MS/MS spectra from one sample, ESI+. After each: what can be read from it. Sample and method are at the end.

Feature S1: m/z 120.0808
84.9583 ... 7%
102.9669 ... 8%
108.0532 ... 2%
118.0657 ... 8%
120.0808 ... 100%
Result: Ion formula C8H10N+; adduct and structure open. Retention 48 s.

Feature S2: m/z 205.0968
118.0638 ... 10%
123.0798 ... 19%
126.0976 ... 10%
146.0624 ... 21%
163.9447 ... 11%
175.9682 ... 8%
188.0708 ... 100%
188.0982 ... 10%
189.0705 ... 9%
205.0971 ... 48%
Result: Likely formula C11H12N2O2 ([M+H]+, ion C11H13N2O2+). Retention 49 s.
Ranked candidates for C11H12N2O2 [M+H]+: 0.17 2-(1H-indol-3-ylmethylamino)acetic acid, O=C(O)CNCc1c[nH]c2ccccc12; 0.07 Tryptophan, NC(Cc1c[nH]c2ccccc12)C(=O)O; 0.76 not listed
Peak formulas, by exact mass: 205.0971 C11H13N2O2+ (precursor); 188.0708 C11H10NO2+ loss of NH3; 123.0798 C8H11O+ loss of C3H2N2O

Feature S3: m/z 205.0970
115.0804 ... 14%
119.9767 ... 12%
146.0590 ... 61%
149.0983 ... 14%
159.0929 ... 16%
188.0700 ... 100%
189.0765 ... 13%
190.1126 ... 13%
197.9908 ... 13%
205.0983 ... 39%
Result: Likely formula C11H12N2O2 ([M+H]+, ion C11H13N2O2+). Retention 50 s.

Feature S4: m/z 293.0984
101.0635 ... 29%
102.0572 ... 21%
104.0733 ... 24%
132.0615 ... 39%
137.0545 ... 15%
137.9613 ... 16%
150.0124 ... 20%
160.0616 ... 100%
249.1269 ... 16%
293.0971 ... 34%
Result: Ion formula C10H17N2O8+; adduct and structure open. Retention 52 s.

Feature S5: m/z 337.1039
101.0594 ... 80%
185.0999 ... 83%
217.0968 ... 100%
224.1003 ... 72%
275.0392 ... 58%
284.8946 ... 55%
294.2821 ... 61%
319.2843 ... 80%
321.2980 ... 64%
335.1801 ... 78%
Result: Small ions: 101.0594 C5H9O2+. Formula candidates: C16H21N2O2S2+ (37% of fragment height). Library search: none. Retention 53 s.

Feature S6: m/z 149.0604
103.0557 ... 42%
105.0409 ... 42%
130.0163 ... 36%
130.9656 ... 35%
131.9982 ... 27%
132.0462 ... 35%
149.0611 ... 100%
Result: Ion formula probably C9H9O2+. A better scan would help confirm this. Some main peaks are unassigned, so the spectrum may be mixed. Retention 53 s.

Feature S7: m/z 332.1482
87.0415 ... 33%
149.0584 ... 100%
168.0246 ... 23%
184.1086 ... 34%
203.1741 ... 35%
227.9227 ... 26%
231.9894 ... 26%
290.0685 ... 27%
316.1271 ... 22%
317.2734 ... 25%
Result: Ion formula probably C18H22NO5+. A better scan would help confirm this. Some main peaks are unassigned, so the spectrum may be mixed. Retention 54 s.

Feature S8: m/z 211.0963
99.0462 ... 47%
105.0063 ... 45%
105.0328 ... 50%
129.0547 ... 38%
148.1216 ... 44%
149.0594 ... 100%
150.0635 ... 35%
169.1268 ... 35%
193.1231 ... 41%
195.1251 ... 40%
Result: Ion formula probably C11H15O4+. A better scan would help confirm this. Some main peaks are unassigned, so the spectrum may be mixed. Retention 55 s.

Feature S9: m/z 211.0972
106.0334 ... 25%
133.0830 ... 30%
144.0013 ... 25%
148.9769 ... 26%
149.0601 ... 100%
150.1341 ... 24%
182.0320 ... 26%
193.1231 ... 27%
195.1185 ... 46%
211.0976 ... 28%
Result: Ion formula probably C11H15O4+. A better scan would help confirm this. Some main peaks are unassigned, so the spectrum may be mixed. Retention 60 s.

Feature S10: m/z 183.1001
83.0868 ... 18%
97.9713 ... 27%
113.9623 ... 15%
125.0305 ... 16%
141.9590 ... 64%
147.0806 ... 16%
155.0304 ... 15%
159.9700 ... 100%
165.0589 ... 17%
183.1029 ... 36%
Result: No confident formula. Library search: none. Retention 61 s.

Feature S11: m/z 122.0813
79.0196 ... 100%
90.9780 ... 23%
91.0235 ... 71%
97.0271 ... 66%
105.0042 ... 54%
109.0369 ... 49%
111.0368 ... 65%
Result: Ion formula probably C4H12NO3+. Some main peaks are unassigned, so the spectrum may be mixed. Retention 61 s.

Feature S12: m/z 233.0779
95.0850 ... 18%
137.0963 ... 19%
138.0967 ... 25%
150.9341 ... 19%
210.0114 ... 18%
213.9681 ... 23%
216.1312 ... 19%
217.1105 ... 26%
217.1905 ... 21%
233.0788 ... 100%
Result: Ion formula probably C11H14NaO4+. This ion alone may not settle the call. Retention 64 s.

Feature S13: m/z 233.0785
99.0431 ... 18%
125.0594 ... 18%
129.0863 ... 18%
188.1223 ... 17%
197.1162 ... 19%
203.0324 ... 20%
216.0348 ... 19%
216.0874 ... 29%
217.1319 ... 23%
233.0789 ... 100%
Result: Ion formula probably C11H14NaO4+. This ion alone may not settle the call. Retention 67 s.

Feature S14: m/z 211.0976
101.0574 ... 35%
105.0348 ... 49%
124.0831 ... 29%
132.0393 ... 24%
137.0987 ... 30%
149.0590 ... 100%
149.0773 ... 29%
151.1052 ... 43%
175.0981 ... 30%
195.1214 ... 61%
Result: Ion formula probably C11H15O4+. A better scan would help confirm this. Some main peaks are unassigned, so the spectrum may be mixed. Retention 67 s.

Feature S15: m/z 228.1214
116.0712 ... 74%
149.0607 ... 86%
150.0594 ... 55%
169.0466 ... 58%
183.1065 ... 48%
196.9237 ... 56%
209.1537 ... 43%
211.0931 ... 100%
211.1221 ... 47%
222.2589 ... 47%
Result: Neutral losses: C3H9N to 169.0466. Small ions: 116.0712 C5H10NO2+. No confident formula. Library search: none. Retention 67 s.

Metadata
Source: Homo sapiens
Instrument: maXis
Extract: ethanol-water (1:1)
Clinical group: healthy
Method: C18 reverse phase, ESI positive, maXis
Material: skin swab
Project: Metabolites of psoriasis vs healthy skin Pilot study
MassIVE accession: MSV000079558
